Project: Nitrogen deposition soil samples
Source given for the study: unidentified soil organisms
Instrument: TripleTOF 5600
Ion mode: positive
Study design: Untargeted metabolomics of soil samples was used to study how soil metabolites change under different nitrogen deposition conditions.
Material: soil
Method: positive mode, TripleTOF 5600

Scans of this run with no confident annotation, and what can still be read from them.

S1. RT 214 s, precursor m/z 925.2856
strong (>30%): 199.0748 [C13H11O2+] 359.0925 [C22H15O5+] 441.1262 709.2023 [C43H33O10+] 719.2090 813.2168 [C53H33O9+ (C3H12O4 lost)] 813.2764 907.2794 [C56H43O12+ (H2O lost)] 925.2732
medium (5-30%): 707.1647 [C46H27O8+]
Assignment: Ion C56H45O13+, likely [M+H]+ of C56H44O13; structure open.
Structure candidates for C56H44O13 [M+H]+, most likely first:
Kobophenol A, Oc1ccc(C2Oc3cc(O)cc(C4c5c(cc(O)cc5C5C(c6ccc(O)cc6)OC(c6ccc(O)cc6)C5c5cc(O)cc(O)c5)OC4c4ccc(O)cc4)c3C2c2cc(O)cc(O)c2)cc1 (49%)
Oc1ccc(C2Oc3cc(O)cc(C4C(c5ccc(O)cc5)OC(c5ccc(O)cc5)C4c4cc(O)cc5c4C(c4cc(O)cc(O)c4)C(c4ccc(O)cc4)O5)c3C2c2cc(O)cc(O)c2)cc1 (6%)
none of these (45%)

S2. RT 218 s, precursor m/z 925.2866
strong (>30%): 199.0730 707.1746 801.2573 813.2478 907.2813 [C56H43O12+ (H2O lost)]
medium (5-30%): 215.0730 359.0949 441.1348 453.1248 813.2036
Assignment: Ion formula probably C56H45O13+.
Structure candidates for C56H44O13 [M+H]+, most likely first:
Kobophenol A, Oc1ccc(C2Oc3cc(O)cc(C4c5c(cc(O)cc5C5C(c6ccc(O)cc6)OC(c6ccc(O)cc6)C5c5cc(O)cc(O)c5)OC4c4ccc(O)cc4)c3C2c2cc(O)cc(O)c2)cc1 (35%)
Oc1ccc(C2Oc3cc(O)cc(C4C(c5ccc(O)cc5)OC(c5ccc(O)cc5)C4c4cc(O)cc5c4C(c4cc(O)cc(O)c4)C(c4ccc(O)cc4)O5)c3C2c2cc(O)cc(O)c2)cc1 (4%)
Nepalensinol E, Oc1ccc(C2Oc3cc(O)c(C4c5cc(C6C(c7ccc(O)cc7)OC(c7ccc(O)cc7)C6c6cc(O)cc(O)c6)c(O)cc5OC4c4ccc(O)cc4)cc3C2c2cc(O)cc(O)c2)cc1 (3%)
none of these (58%)

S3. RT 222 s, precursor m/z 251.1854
strong (>30%): 45.0369 89.0601 [C4H9O2+ (C8H18O3 lost)]
medium (5-30%): 41.0405 55.0567 57.0723 83.0866 [C6H11+ (C6H16O5 lost)] 84.9594 101.0953 [C6H13O+ (C6H14O4 lost)] 133.0842 [C6H13O3+ (C6H14O2 lost)] 145.1237 [C8H17O2+ (C4H10O3 lost)]
Assignment: [M+H]+ of C12H26O5; a weak lead is Tetraethyleneglycol monobutyl ether, CCCCOCCOCCOCCOCCO or something close to it.
Structure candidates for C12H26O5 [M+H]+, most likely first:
Tetraethyleneglycol monobutyl ether, CCCCOCCOCCOCCOCCO (36%)
none of these (64%)

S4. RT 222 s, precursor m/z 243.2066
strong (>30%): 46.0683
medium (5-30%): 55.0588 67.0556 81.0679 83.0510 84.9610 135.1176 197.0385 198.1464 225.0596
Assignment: Low-mass fragments fit 135.1176 C10H15+, 67.0556 C5H7+. No formula scored well. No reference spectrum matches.

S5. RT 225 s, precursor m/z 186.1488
strong (>30%): 67.0559 [C5H7+ (C5H13NO2 lost)] 84.9600 91.0550 [C7H7+ (C3H13NO2 lost)] 95.0859 [C7H11+ (C3H9NO2 lost)]
medium (5-30%): 79.0549 [C6H7+ (C4H13NO2 lost)] 81.0701 [C6H9+ (C4H11NO2 lost)] 93.0712 [C7H9+ (C3H11NO2 lost)] 109.1018 [C8H13+ (C2H7NO2 lost)] 119.0851 [C9H11+ (CH9NO2 lost)] 137.0953 [C9H13O+ (CH7NO lost)]
Assignment: Ion C10H20NO2+, likely [M+H]+ of C10H19NO2; structure open.

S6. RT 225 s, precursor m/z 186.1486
strong (>30%): 67.0552 [C5H7+ (C5H13NO2 lost)] 84.9606 91.0544 [C7H7+ (C3H13NO2 lost)] 95.0855 [C7H11+ (C3H9NO2 lost)]
medium (5-30%): 55.0571 71.0507 [C4H7O+ (C6H13NO lost)] 93.0699 [C7H9+ (C3H11NO2 lost)] 109.1016 [C8H13+ (C2H7NO2 lost)] 137.0949 [C9H13O+ (CH7NO lost)] 186.1484 [C10H20NO2+ (precursor)]
Assignment: The ion is C10H20NO2+.

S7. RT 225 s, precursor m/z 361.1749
strong (>30%): 151.0749 [C9H11O2+] 361.1790 [C19H25N2O5+ (precursor)]
medium (5-30%): 91.0550 [C7H7+] 103.0526 [C8H7+] 108.0602 121.0658 [C8H9O+] 166.0792 180.0991 224.1304
weak (<5%): 276.1672
Assignment: Ion formula probably C19H25N2O5+. A better scan would help confirm this.

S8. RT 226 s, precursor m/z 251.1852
strong (>30%): 45.0361 89.0602 [C4H9O2+ (C8H18O3 lost)] 101.0951 [C6H13O+ (C6H14O4 lost)]
medium (5-30%): 41.0411 55.0577 57.0706 [C4H9+ (C8H18O5 lost)] 87.0424 [C4H7O2+ (C8H20O3 lost)] 145.1149 151.0968 [C6H15O4+ (C6H12O lost)]
weak (<5%): 59.0539
Assignment: [M+H]+ of C12H26O5; a weak lead is Tetraethyleneglycol monobutyl ether, CCCCOCCOCCOCCOCCO or something close to it.
Structure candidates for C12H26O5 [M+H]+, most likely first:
Tetraethyleneglycol monobutyl ether, CCCCOCCOCCOCCOCCO (36%)
none of these (64%)
